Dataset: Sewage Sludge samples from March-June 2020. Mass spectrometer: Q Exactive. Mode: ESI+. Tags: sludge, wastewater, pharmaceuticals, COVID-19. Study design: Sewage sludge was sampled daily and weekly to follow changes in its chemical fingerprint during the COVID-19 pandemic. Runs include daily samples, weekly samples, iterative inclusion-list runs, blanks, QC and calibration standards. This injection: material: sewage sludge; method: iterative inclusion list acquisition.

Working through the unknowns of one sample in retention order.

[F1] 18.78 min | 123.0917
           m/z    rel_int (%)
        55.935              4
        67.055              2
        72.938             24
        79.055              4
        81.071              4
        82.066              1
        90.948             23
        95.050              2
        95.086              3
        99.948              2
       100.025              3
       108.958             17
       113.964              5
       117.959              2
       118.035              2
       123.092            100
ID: Tentative composition C7H11N2+. This spectrum alone may not be enough to confirm it.

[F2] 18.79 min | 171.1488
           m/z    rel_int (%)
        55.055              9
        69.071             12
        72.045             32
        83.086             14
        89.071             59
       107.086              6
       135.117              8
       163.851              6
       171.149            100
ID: [M+H]+ of C9H18N2O; best candidate, uncertain: 3-Cyclohexyl-1,1-dimethylurea, CN(C)C(=O)NC1CCCCC1.
Ranked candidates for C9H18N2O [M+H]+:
3-Cyclohexyl-1,1-dimethylurea, CN(C)C(=O)NC1CCCCC1 (61%)
something else (39%)
Annotated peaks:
171.149 C9H19N2O+ precursor
107.086 C8H11+ (loss of CH8N2O)
89.071 C3H9N2O+ (loss of C6H10)
83.086 C6H11+ (loss of C3H8N2O)
72.045 C3H6NO+ (loss of C6H13N)
69.071 C5H9+
55.055 C4H7+

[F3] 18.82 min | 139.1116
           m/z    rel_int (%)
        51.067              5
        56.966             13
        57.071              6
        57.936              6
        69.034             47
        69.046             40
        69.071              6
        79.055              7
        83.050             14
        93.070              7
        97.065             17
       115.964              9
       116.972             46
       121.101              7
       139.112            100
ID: Composition C9H15O+; not identified further.

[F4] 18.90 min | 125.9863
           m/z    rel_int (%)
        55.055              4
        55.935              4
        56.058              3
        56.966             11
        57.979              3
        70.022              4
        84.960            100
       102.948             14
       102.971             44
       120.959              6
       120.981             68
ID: Likely inorganic or metal-containing ion.

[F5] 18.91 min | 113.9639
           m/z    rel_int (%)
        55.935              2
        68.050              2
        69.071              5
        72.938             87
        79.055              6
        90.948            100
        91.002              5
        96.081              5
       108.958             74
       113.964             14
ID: Probably not a sample metabolite as such: iron adduct ion, FeC2H4NO+.

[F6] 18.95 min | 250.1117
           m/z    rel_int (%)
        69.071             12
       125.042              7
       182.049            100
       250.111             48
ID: Likely formula C11H15N5S ([M+H]+, ion C11H16N5S+).
Ranked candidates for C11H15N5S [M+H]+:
N-(3-methylbut-2-enyl)-2-methylsulfanyl-7H-purin-6-amine, CSc1nc(NCC=C(C)C)c2[nH]cnc2n1 (22%)
2-methylsulfanyl-N-pent-1-enyl-7H-purin-6-amine, CCCC=CNc1nc(SC)nc2nc[nH]c12 (6%)
something else (72%)
Annotated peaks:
250.111 C11H16N5S+ precursor
182.049 C6H8N5S+ (loss of C5H8)
125.042 C7H9S+
69.071 C5H9+

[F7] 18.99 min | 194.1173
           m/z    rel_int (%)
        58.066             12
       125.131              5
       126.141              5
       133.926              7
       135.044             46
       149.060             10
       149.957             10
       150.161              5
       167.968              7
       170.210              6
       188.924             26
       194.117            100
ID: Composition C11H16NO2+; not identified further.

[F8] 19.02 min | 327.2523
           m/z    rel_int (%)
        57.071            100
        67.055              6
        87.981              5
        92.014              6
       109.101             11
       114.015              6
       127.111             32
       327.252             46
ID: Tentative composition C19H35O4+.
Annotated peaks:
327.252 C19H35O4+ precursor
127.111 C8H15O+
109.101 C8H13+
67.055 C5H7+
57.071 C4H9+

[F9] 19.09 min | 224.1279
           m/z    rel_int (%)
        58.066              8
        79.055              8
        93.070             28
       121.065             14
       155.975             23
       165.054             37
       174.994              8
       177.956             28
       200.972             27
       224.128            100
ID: Tentative composition C12H18NO3+.
Annotated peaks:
224.128 C12H18NO3+ precursor
165.054 C9H9O3+ (loss of C3H9N)
121.065 C8H9O+
93.070 C7H9+
79.055 C6H7+
58.066 C3H8N+

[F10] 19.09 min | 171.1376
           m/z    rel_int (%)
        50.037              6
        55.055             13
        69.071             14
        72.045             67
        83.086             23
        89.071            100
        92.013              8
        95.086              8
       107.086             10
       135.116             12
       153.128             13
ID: Likely formula C10H18O2 ([M+H]+, ion C10H19O2+).

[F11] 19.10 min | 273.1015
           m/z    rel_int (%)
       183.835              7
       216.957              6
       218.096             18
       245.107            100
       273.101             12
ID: Likely formula C18H12N2O ([M+H]+, ion C18H13N2O+).

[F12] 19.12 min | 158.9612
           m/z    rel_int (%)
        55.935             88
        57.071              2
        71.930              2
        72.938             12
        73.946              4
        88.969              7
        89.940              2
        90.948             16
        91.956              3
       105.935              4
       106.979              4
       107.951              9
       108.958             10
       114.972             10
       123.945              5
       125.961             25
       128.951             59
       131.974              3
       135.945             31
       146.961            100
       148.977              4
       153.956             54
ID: Likely inorganic or metal-containing ion.

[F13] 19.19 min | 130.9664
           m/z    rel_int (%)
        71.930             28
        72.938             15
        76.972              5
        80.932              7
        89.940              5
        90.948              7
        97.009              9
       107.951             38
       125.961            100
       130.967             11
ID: Likely inorganic or metal-containing ion.

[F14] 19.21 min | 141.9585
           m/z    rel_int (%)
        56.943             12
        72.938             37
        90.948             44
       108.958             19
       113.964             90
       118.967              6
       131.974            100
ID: Likely inorganic or metal-containing ion.

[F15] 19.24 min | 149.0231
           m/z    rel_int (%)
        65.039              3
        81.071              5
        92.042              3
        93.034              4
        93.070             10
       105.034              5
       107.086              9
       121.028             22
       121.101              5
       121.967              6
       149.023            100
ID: Composition C8H5O3+; not identified further.

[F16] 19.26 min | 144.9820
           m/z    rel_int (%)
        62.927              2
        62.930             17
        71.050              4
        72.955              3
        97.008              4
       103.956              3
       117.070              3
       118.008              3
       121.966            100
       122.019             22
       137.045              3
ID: Likely inorganic or metal-containing ion.

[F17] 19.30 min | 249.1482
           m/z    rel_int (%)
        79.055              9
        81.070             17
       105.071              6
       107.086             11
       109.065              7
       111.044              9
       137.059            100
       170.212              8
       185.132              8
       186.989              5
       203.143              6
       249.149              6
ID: Likely formula C15H20O3 ([M+H]+, ion C15H21O3+).
Annotated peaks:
249.149 C15H21O3+ precursor
203.143 C14H19O+ (loss of CH2O2)
137.059 C8H9O2+
111.044 C6H7O2+
109.065 C7H9O+
107.086 C8H11+
105.071 C8H9+
81.070 C6H9+
79.055 C6H7+

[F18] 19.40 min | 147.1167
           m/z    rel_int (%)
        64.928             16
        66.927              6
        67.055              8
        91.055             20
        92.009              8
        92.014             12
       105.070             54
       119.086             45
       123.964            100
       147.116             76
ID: Tentative composition C11H15+.

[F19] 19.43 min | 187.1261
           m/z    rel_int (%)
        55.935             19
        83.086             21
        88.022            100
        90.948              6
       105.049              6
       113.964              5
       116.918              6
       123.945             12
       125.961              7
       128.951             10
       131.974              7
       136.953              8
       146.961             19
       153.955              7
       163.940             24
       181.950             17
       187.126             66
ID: Tentative composition C9H19N2S+. This spectrum alone may not be enough to confirm it.
Ranked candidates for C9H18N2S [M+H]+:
3-cyclohexyl-1,1-dimethylthiourea, CN(C)C(=S)NC1CCCCC1 (41%)
something else (59%)
Annotated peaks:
187.126 C9H19N2S+ precursor
105.049 C3H9N2S+ (loss of C6H10)
88.022 C3H6NS+ (loss of C6H13N)
83.086 C6H11+

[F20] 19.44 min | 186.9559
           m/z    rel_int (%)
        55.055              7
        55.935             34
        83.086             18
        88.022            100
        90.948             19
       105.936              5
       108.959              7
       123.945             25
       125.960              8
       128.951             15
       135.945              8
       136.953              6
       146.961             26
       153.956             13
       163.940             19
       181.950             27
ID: Likely inorganic or metal-containing ion.

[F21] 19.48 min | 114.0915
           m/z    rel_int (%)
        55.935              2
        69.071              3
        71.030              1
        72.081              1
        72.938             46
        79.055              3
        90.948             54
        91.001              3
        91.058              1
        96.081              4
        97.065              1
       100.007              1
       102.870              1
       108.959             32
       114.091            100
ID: Tentative composition C6H12NO+. Much of the strong signal is not assigned to this ion.

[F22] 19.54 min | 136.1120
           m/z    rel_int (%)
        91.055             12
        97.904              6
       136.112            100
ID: Composition C9H14N+; not identified further. A better scan would help confirm this.
Annotated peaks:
136.112 C9H14N+ precursor
91.055 C7H7+ (loss of C2H7N)
